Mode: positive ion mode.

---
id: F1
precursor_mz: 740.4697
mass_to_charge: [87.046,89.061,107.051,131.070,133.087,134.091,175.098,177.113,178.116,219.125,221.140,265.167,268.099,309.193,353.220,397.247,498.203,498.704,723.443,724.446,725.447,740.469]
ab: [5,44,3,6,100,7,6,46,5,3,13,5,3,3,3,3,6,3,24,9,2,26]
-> [M+NH4]+ of C32H66O17; best candidate, uncertain: HO-PEG16-OH, OCCOCCOCCOCCOCCOCCOCCOCCOCCOCCOCCOCCOCCOCCOCCOCCO. Estimated probability 0.69. Retention 216 s.
Peak assignments: m/z 87.046 C4H7O2+ | m/z 89.061 C4H9O2+ | m/z 131.070 C6H11O3+ | m/z 133.087 C6H13O3+ | m/z 175.098 C8H15O4+ | m/z 177.113 C8H17O4+ | m/z 221.140 C10H21O5+ | m/z 265.167 C12H25O6+ | m/z 498.203 C16H36NO16+ | m/z 723.443 C32H67O17+ loss of NH3 | m/z 740.469 C32H70NO17+ (precursor)
Possible structures for C32H66O17 [M+NH4]+ (probability): HO-PEG16-OH, OCCOCCOCCOCCOCCOCCOCCOCCOCCOCCOCCOCCOCCOCCOCCOCCO: 0.69 | other: 0.31

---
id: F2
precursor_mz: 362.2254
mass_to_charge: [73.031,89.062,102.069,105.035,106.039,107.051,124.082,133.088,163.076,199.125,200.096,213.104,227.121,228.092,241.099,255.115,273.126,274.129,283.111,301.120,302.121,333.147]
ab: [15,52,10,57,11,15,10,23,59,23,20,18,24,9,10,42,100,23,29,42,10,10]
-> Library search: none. Formula: undetermined. Small ions: 89.062 C4H9O2+. Retention 216 s.

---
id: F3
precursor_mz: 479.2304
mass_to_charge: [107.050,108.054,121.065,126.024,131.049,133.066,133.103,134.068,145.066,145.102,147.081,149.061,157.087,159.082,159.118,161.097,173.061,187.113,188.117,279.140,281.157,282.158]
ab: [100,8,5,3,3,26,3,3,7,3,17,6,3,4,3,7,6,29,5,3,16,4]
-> Tentatively OCC1OC(OC(CCc2ccc(O)cc2)CC(O)CCc2ccc(O)cc2)C(O)C(O)C1O or a related isomer (C25H34O9, [M+H]+). Estimated probability 0.58. Retention 217 s.
Peak assignments: m/z 107.050 C7H7O+ | m/z 121.065 C8H9O+ | m/z 133.066 C9H9O+ | m/z 145.066 C10H9O+ | m/z 147.081 C10H11O+ | m/z 149.061 C9H9O2+ | m/z 159.082 C11H11O+ | m/z 161.097 C11H13O+ | m/z 173.061 C11H9O2+ | m/z 187.113 C13H15O+ | m/z 281.157 C19H21O2+ loss of C6H14O7
Possible structures for C25H34O9 [M+H]+ (probability): OCC1OC(OC(CCc2ccc(O)cc2)CC(O)CCc2ccc(O)cc2)C(O)C(O)C1O: 0.58 | OCC1OC(OC(CCCCc2ccc(O)c(O)c2)CCc2ccc(O)cc2)C(O)C(O)C1O: 0.05 | other: 0.37

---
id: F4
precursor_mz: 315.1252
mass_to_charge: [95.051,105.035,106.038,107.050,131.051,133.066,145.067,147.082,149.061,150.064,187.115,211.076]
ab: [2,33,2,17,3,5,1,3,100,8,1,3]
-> Likely Diethylene glycol dibenzoate, O=C(OCCOCCOC(=O)c1ccccc1)c1ccccc1 or a close isomer (C18H18O5, [M+H]+). Estimated probability 0.88. Retention 218 s.
Peak assignments: m/z 105.035 C7H5O+ | m/z 107.050 C7H7O+ | m/z 133.066 C9H9O+ loss of C9H10O4 | m/z 149.061 C9H9O2+ loss of C9H10O3
Possible structures for C18H18O5 [M+H]+ (probability): Diethylene glycol dibenzoate, O=C(OCCOCCOC(=O)c1ccccc1)c1ccccc1: 0.48 | other: 0.52

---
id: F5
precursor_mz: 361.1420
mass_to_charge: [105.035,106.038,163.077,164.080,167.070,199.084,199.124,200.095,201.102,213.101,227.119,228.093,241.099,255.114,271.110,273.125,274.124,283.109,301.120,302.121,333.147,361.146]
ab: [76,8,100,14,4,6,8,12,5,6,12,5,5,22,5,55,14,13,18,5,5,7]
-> Ion C18H21N2O6+, likely [M+H]+ of C18H20N2O6; structure open. This scan alone may not settle the call. Estimated probability 0.85. Retention 218 s.
Peak assignments: m/z 105.035 C7H5O+ | m/z 163.077 C10H11O2+ loss of C8H10N2O4 | m/z 167.070 C9H11O3+ loss of C9H10N2O3 | m/z 199.124 C13H15N2+ loss of C5H6O6 | m/z 201.102 C12H13N2O+ loss of C6H8O5 | m/z 227.119 C14H15N2O+ loss of C4H6O5 | m/z 241.099 C14H13N2O2+ loss of C4H8O4 | m/z 255.114 C15H15N2O2+ loss of C3H6O4 | m/z 271.110 C15H15N2O3+ loss of C3H6O3 | m/z 273.125 C15H17N2O3+ loss of C3H4O3 | m/z 283.109 C16H15N2O3+ loss of C2H6O3 | m/z 301.120 C16H17N2O4+ loss of C2H4O2 | m/z 333.147 C17H21N2O5+ loss of CO
Possible structures for C18H20N2O6 [M+H]+ (probability): CC1=C(CCC(=O)O)C(=Cc2[nH]c(C=O)c(C)c2CCC(=O)O)NC1=O (in silico): 0.07 | Cc1c(-c2[nH]c(C=O)c(CCC(=O)O)c2C)[nH]c(C=O)c1CCC(=O)O (in silico): 0.03 | Cc1c(C=O)[nH]c(-c2[nH]c(C=O)c(C)c2CCC(=O)O)c1CCC(=O)O (in silico): 0.03 | other: 0.87

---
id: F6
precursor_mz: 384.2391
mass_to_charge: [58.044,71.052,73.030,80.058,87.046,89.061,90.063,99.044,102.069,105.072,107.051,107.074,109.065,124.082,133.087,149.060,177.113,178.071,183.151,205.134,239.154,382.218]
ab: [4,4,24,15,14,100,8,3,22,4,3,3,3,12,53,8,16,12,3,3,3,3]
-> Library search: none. Tentative formulas, best first: C20H34NO6+ (71% of fragment height). Assuming C20H34NO6+: fragment formulas: 178.071 C6H12NO5+, 177.113 C8H17O4+, 149.060 C9H9O2+, 133.087 C6H13O3+, 89.061 C4H9O2+, 87.046 C4H7O2+, 73.030 C3H5O2+. Retention 220 s.

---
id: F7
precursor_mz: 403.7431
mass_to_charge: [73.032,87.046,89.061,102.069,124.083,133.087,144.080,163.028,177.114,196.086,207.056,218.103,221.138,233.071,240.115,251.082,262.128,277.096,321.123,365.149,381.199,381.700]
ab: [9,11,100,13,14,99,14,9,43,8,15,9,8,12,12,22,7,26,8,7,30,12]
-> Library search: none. Formula: undetermined. Small ions: 89.061 C4H9O2+, 87.046 C4H7O2+. Retention 220 s.

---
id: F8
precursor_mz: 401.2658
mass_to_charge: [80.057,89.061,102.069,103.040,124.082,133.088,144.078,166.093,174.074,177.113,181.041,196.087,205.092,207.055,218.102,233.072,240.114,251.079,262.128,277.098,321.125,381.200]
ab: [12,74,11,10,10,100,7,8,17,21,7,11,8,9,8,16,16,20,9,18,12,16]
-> Tentative composition C25H37O4+. This scan alone may not settle the call. Estimated probability 0.83. Retention 220 s.
Peak assignments: m/z 103.040 C4H7O3+

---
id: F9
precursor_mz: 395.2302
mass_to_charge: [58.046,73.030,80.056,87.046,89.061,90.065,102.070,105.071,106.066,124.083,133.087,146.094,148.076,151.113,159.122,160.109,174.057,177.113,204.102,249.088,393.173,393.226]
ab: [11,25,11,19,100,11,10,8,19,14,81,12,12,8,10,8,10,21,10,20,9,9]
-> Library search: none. Formula: undetermined. Small ions: 106.066 C7H8N+, 105.071 C8H9+, 89.061 C4H9O2+, 73.030 C3H5O2+. Retention 220 s.

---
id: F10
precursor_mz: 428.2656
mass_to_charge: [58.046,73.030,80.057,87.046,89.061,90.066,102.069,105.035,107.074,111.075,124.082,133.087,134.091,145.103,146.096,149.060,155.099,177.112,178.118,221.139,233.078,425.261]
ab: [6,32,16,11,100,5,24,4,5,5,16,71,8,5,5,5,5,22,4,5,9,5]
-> Tentative composition C22H38NO7+. This spectrum alone may not be enough to confirm it. Estimated probability 0.61. Retention 226 s.
Peak assignments: m/z 73.030 C3H5O2+ | m/z 87.046 C4H7O2+ | m/z 89.061 C4H9O2+ | m/z 133.087 C6H13O3+ | m/z 145.103 C11H13+ | m/z 149.060 C9H9O2+ | m/z 177.112 C8H17O4+ | m/z 221.139 C10H21O5+

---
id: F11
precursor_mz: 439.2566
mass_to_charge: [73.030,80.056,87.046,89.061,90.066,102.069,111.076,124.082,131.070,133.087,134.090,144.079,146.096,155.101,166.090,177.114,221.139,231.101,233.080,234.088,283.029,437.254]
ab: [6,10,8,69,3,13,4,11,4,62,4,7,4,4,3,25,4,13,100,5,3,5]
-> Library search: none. Formula: undetermined. Small ions: 89.061 C4H9O2+, 87.046 C4H7O2+, 73.030 C3H5O2+. Retention 227 s.

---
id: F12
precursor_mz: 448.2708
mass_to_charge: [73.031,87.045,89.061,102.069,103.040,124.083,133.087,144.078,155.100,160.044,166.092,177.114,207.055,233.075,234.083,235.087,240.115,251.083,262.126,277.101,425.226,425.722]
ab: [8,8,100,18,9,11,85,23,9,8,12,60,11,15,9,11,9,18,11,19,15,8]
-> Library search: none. Formula: undetermined. Small ions: 89.061 C4H9O2+, 87.045 C4H7O2+. Retention 227 s.

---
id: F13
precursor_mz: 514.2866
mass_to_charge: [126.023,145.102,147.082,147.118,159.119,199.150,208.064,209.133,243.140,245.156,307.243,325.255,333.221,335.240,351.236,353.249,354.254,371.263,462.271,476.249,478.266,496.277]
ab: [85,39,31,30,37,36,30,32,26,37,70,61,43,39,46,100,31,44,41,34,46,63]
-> Tentatively CC(CCC(=O)NCCS(=O)(=O)O)C1CCC2C3C(O)CC4CC(O)CCC4(C)C3CC(=O)C12C or a related isomer (C26H43NO7S, [M+H]+). Likely class: Steroids and steroid derivatives. Estimated probability 0.64. Retention 228 s.
Peak assignments: m/z 126.023 C2H8NO3S+ | m/z 145.102 C11H13+ | m/z 147.082 C10H11O+ | m/z 147.118 C11H15+ | m/z 159.119 C12H15+ | m/z 199.150 C15H19+ | m/z 208.064 C7H14NO4S+ | m/z 209.133 C16H17+ | m/z 333.221 C24H29O+ loss of C2H15NO6S | m/z 478.266 C26H40NO5S+ loss of 2 H2O | m/z 496.277 C26H42NO6S+ loss of H2O
Possible structures for C26H43NO7S [M+H]+ (probability): CC(CCC(=O)NCCS(=O)(=O)O)C1CCC2C3C(O)CC4CC(O)CCC4(C)C3CC(=O)C12C: 0.40 | other: 0.60

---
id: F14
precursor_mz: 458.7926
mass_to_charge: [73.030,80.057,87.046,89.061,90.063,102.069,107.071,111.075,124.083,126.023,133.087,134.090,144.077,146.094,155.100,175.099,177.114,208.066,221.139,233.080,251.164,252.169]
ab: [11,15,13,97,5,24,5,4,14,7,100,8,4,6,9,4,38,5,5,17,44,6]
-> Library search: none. Formula: undetermined. Small ions: 89.061 C4H9O2+, 87.046 C4H7O2+, 73.030 C3H5O2+. Retention 229 s.

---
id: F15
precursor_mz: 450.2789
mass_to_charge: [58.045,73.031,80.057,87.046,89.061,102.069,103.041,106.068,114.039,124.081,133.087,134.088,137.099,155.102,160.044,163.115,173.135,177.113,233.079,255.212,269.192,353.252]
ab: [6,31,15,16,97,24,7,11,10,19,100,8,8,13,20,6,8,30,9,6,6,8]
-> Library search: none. Formula: undetermined. Small ions: 89.061 C4H9O2+. Retention 230 s.

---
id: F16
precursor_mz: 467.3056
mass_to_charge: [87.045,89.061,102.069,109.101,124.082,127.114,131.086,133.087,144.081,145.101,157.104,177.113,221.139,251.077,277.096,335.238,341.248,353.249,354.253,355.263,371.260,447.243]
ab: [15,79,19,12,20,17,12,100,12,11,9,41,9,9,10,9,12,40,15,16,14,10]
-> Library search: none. Formula: undetermined. Small ions: 127.114 C8H15O+, 89.061 C4H9O2+, 87.045 C4H7O2+. Retention 230 s.

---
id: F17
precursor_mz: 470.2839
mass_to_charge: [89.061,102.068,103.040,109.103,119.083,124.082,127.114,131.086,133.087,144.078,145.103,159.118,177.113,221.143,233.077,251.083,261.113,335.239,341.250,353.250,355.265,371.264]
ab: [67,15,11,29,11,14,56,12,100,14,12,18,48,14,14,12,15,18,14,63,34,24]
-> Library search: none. Formula: undetermined. Small ions: 131.086 C10H11+, 127.114 C8H15O+, 109.103 C8H13+, 89.061 C4H9O2+. Retention 230 s.

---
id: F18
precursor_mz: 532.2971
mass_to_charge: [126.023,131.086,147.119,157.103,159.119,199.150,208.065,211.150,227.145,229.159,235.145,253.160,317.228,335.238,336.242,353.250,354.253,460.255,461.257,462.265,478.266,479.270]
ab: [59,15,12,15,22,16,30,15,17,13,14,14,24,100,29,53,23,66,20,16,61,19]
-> Tentative composition C26H46NO8S+. Estimated probability 0.59. Retention 232 s.
Peak assignments: m/z 126.023 C2H8NO3S+ | m/z 131.086 C10H11+ | m/z 147.119 C11H15+ | m/z 157.103 C12H13+ | m/z 199.150 C15H19+ | m/z 208.065 C7H14NO4S+ | m/z 227.145 C16H19O+ | m/z 229.159 C16H21O+ | m/z 253.160 C18H21O+ | m/z 460.255 C26H38NO4S+ loss of H8O4 | m/z 478.266 C26H40NO5S+ loss of 3 H2O

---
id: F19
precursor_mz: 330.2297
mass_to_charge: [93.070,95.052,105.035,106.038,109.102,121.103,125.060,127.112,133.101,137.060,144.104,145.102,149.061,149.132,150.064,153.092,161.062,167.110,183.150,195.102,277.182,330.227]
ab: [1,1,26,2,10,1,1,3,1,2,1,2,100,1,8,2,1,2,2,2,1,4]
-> Tentative composition C17H32NO5+. Estimated probability 0.60. Retention 232 s.
Peak assignments: m/z 105.035 C7H5O+ | m/z 109.102 C8H13+ | m/z 149.061 C9H9O2+ loss of C8H23NO3 | m/z 330.227 C17H32NO5+ (precursor)

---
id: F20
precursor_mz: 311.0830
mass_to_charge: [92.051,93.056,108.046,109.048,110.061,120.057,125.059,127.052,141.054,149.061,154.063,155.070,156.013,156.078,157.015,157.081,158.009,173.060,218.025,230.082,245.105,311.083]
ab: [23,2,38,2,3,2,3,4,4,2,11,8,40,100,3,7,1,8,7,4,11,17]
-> [M+H]+ of C12H14N4O4S, probably Sulfadimethoxine, COc1cc(NS(=O)(=O)c2ccc(N)cc2)nc(OC)n1. Estimated probability 0.79. Retention 233 s.
Peak assignments: m/z 92.051 C6H6N+ (piece *c1ccc(N)cc1) | m/z 108.046 C6H6NO+ | m/z 127.052 C5H7N2O2+ loss of C7H8N2O2S | m/z 141.054 C7H9O3+ loss of C5H6N4OS | m/z 154.063 C6H8N3O2+ (piece *Nc1cc(OC)nc(OC)n1) | m/z 155.070 C8H11O3+ loss of C4H4N4OS | m/z 156.013 C6H6NO2S+ (piece *S(=O)(=O)c1ccc(N)cc1) | m/z 156.078 C6H10N3O2+ (piece *Nc1cc(OC)nc(OC)n1) | m/z 218.025 C6H8N3O4S+ (piece *S(=O)(=O)Nc1cc(OC)nc(OC)n1) | m/z 245.105 C12H13N4O2+ loss of H2O2S | m/z 311.083 C12H15N4O4S+ (precursor)
Possible structures for C12H14N4O4S [M+H]+ (probability): Sulfadimethoxine, COc1cc(NS(=O)(=O)c2ccc(N)cc2)nc(OC)n1: 0.79 | sulphamoprine, COc1cc(OC)nc(NS(=O)(=O)c2ccc(N)cc2)n1: 0.09 | Sulfadoxine, COc1ncnc(NS(=O)(=O)c2ccc(N)cc2)c1OC: 0.05 | other: 0.07

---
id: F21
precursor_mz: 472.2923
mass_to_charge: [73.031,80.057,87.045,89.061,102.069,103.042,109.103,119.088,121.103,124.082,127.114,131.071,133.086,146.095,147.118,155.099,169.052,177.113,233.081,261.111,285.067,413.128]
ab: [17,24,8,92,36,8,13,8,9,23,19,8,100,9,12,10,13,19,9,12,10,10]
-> Tentative composition C24H42NO8+. This scan alone may not settle the call. Estimated probability 0.76. Retention 233 s.
Peak assignments: m/z 87.045 C4H7O2+ | m/z 89.061 C4H9O2+ | m/z 109.103 C8H13+ | m/z 121.103 C9H13+ | m/z 131.071 C6H11O3+ | m/z 133.086 C6H13O3+ | m/z 147.118 C11H15+ | m/z 169.052 C8H9O4+ | m/z 177.113 C8H17O4+ | m/z 233.081 C13H13O4+

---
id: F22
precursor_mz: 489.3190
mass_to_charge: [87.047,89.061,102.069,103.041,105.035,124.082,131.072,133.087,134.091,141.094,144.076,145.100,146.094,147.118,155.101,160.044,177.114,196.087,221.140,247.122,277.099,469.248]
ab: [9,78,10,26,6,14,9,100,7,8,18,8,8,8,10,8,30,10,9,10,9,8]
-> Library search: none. Formula: undetermined. Small ions: 147.118 C11H15+, 89.061 C4H9O2+. Retention 233 s.

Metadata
Source: Homo sapiens
Acquired on: maXis
Preparation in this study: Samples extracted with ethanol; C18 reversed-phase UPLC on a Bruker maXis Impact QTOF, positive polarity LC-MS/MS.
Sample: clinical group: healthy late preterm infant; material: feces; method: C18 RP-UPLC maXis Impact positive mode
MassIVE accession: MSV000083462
